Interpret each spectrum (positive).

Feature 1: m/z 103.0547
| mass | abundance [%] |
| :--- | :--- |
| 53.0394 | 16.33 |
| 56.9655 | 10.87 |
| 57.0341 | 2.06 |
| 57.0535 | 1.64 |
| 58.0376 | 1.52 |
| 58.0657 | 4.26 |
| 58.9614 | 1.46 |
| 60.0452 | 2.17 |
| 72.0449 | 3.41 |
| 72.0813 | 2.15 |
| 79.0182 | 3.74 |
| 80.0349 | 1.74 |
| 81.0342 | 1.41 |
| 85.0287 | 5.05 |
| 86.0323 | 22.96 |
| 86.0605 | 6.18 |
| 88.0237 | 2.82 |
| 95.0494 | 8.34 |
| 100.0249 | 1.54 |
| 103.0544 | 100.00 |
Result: Unknown. Retention time: 4.7 min.

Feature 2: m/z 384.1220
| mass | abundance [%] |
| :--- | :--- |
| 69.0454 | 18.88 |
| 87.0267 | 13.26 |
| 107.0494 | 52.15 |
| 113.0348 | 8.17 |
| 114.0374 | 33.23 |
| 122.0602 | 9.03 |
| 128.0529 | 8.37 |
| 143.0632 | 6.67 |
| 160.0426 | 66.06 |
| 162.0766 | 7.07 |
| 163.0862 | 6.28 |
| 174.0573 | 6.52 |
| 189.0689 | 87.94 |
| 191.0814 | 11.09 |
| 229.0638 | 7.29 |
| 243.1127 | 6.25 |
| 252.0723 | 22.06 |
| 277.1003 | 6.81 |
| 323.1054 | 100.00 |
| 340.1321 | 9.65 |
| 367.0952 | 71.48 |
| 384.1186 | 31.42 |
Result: Assigned ions: 189.0689 C7H13N2O2S+, 160.0426 C6H10NO2S+, 107.0494 C7H7O+. Likely formula C16H21N3O6S ([M+H]+, ion C16H22N3O6S+). Class: Carboxylic acids and derivatives. (p = 0.80). Retention time: 4.7 min.
Structure candidates for C16H21N3O6S [M+H]+, most likely first: amoxicilloic acid, CC1(C)SC(C(NC(=O)C(N)c2ccc(O)cc2)C(=O)O)NC1C(=O)O, p=0.50 | CC(C)(S)C(N=CC(NC(=O)C(N)c1ccc(O)cc1)C(=O)O)C(=O)O, p=0.04 | other, p=0.46

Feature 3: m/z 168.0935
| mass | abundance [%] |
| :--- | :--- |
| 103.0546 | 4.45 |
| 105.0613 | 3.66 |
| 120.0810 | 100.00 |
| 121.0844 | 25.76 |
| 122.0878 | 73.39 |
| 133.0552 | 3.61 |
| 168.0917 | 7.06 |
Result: Losses from the precursor: CH2O2 to 122.0878. Retention time: 4.6 min.

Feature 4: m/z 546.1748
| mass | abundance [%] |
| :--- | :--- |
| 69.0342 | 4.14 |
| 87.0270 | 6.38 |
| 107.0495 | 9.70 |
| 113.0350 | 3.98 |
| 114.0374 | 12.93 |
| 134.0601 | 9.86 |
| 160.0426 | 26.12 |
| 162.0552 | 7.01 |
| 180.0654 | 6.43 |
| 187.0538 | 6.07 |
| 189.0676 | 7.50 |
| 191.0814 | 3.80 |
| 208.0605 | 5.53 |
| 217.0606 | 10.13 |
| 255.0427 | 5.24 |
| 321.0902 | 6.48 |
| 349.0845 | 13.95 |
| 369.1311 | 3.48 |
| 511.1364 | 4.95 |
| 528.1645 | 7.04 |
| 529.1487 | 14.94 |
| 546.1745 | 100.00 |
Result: Likely formula C22H31N3O11S ([M+H]+, ion C22H32N3O11S+). (p = 0.89). Retention time: 4.7 min.

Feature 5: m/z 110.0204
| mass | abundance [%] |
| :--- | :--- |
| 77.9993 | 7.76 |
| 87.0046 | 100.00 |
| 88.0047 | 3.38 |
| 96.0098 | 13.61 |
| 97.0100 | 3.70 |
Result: Reads as magnesium adduct ion (MgC2H4N3O+). (p = 0.92). Retention time: 4.7 min.

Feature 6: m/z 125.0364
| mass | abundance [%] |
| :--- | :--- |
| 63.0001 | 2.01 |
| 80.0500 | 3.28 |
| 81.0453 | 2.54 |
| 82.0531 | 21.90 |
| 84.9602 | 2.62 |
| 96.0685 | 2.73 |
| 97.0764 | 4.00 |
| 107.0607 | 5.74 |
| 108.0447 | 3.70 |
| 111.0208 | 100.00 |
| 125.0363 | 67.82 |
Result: [M+H]+ of C3H9O3P; best candidate, uncertain: Dimethyl methylphosphonate, COP(C)(=O)OC. (p = 0.61). Retention time: 4.7 min.
Structure candidates for C3H9O3P [M+H]+, most likely first: Dimethyl methylphosphonate, COP(C)(=O)OC, p=0.61 | other, p=0.39

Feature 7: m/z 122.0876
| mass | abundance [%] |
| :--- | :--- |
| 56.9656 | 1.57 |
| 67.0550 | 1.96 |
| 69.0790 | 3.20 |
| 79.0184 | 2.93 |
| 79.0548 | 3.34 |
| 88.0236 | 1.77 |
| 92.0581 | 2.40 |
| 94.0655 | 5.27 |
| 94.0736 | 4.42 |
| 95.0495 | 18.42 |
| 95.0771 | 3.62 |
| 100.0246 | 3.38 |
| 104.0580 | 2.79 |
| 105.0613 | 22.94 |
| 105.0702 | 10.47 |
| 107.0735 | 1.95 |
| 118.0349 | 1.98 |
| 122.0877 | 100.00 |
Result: Losses from the precursor: NH3 to 105.0613, HCN to 95.0771. Retention time: 4.7 min.

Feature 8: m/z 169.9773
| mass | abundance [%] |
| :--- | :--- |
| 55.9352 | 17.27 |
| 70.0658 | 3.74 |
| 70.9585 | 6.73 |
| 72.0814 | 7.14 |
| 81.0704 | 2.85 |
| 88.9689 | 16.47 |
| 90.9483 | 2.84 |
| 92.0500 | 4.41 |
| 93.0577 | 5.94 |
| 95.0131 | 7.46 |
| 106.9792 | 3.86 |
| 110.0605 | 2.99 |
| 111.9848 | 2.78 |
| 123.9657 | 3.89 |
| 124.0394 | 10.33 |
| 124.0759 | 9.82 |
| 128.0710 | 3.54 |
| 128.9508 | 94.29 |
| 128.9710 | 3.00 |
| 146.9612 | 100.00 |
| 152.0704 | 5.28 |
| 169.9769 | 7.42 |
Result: Reads as iron adduct ion (FeC4H6N2O2+). (p = 0.78). Retention time: 4.7 min.

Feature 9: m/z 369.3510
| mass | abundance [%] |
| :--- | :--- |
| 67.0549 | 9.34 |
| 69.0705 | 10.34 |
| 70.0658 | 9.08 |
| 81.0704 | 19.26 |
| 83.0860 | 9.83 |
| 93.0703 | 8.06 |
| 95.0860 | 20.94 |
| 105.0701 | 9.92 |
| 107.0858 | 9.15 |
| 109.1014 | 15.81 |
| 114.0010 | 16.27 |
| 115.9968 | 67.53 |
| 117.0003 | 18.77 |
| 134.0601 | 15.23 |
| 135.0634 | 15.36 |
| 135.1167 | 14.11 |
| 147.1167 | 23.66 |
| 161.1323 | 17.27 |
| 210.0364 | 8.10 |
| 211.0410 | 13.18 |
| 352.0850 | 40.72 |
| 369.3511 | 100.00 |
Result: Low-mass fragments fit 134.0601 C8H8NO+, 109.1014 C8H13+, 95.0860 C7H11+, 81.0704 C6H9+, 69.0705 C5H9+. Retention time: 4.7 min.

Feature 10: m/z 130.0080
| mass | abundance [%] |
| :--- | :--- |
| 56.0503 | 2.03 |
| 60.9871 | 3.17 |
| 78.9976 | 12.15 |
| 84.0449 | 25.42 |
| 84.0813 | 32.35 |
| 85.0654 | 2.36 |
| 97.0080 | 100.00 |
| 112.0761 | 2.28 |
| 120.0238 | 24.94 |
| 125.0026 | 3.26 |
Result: Reads as aluminium adduct ion (AlC3H5NO3+). (p = 0.52). Retention time: 4.7 min.

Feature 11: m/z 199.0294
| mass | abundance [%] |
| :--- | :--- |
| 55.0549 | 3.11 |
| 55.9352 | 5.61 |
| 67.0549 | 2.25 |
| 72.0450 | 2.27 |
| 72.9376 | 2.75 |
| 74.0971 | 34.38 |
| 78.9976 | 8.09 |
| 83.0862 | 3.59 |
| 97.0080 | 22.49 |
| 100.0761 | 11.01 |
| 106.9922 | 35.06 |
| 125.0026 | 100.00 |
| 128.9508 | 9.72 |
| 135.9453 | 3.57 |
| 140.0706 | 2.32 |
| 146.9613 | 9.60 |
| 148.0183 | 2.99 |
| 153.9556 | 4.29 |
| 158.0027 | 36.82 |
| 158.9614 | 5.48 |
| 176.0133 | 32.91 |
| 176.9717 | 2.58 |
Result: Not annotated. Retention time: 4.7 min.

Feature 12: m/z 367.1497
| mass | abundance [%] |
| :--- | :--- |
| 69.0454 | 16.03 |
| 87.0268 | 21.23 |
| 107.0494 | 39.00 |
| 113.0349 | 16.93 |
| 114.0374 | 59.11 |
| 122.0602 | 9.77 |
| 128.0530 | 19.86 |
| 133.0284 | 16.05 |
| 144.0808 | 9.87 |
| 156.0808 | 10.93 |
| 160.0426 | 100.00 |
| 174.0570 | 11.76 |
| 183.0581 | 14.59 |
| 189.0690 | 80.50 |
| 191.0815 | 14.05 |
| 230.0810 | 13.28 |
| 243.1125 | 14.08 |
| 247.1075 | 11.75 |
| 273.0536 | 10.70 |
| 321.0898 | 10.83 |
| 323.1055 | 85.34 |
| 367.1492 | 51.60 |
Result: Ion formula C17H23N2O7+; adduct and structure open. This scan alone may not settle the call. Retention time: 4.6 min.

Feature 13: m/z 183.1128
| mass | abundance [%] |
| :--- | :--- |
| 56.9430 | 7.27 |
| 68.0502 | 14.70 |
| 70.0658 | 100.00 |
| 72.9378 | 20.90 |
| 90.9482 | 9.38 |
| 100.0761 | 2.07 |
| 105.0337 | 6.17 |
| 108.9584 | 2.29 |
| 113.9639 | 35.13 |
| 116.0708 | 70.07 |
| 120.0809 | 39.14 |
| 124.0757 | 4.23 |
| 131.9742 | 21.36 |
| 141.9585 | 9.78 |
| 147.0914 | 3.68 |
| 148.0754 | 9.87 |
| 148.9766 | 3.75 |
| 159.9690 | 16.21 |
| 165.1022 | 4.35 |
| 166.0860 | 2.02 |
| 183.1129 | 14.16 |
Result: Peaks explained: 120.0809 C8H10N+, 116.0708 C5H10NO2+, 70.0658 C4H8N+, 68.0502 C4H6N+. Likely 2-amino-5-pyrrol-1-ylpentanoic acid, NC(CCCn1cccc1)C(=O)O (C9H14N2O2, [M+H]+). (p = 0.74). Retention time: 4.7 min.
Structure candidates for C9H14N2O2 [M+H]+, most likely first: 2-amino-5-pyrrol-1-ylpentanoic acid, NC(CCCn1cccc1)C(=O)O, p=0.74 | other, p=0.26

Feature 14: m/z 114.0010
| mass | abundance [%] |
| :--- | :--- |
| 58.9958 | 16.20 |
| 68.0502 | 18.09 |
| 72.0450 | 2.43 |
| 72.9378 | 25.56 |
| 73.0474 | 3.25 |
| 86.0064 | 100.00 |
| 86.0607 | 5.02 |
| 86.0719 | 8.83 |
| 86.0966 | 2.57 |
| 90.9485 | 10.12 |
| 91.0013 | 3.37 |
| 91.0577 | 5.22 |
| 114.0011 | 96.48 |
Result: Losses from the precursor: CO to 86.0064. Tentative formulas, best first: C4H4NOS+, score 0.11. Retention time: 4.7 min.

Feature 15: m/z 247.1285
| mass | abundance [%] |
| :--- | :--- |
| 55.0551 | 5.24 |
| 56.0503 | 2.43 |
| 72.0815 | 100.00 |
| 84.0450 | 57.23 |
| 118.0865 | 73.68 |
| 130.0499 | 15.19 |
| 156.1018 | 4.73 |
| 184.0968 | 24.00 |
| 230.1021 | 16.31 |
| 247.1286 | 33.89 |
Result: Losses from the precursor: NH3 to 230.1021, C5H7NO3 to 118.0865. Likely gamma-glutamylvaline, CC(C)C(NC(=O)CCC(N)C(=O)O)C(=O)O (C10H18N2O5, [M+H]+). Class: Carboxylic acids and derivatives. (p = 0.71). Retention time: 4.6 min.
Structure candidates for C10H18N2O5 [M+H]+, most likely first: gamma-glutamylvaline, CC(C)C(NC(=O)CCC(N)C(=O)O)C(=O)O, p=0.71 | 2-amino-5-[[(1S)-1-carboxybutyl]amino]-5-oxopentanoic acid, CCCC(NC(=O)CCC(N)C(=O)O)C(=O)O, p=0.04 | other, p=0.25

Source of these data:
Organism: Homo sapiens
Study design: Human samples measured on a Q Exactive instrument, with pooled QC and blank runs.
Method: Q Exactive
Dataset: data grenoble-08-06-2020-blabla
MassIVE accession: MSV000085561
